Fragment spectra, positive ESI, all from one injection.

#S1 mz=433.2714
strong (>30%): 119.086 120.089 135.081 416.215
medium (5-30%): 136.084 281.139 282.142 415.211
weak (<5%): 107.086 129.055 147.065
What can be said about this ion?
Small ions: 135.081 C9H11O+, 119.086 C9H11+. It comes off at 0.6 min.

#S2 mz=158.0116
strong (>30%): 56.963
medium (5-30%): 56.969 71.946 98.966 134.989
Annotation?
Reads as inorganic or metal-containing ion. It comes off at 0.2 min.

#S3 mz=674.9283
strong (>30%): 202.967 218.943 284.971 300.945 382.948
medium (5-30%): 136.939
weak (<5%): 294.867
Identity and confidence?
Reads as inorganic or metal-containing ion. It comes off at 0.4 min.

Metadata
Organism: Homo sapiens
Study design: Human plasma lipidomics after dietary interventions: a saturated versus monounsaturated fat diet for 4 weeks, or overfeeding for 2 weeks. Runs are mostly individual plasma samples plus reference pooled samples.
Material: plasma
Dataset: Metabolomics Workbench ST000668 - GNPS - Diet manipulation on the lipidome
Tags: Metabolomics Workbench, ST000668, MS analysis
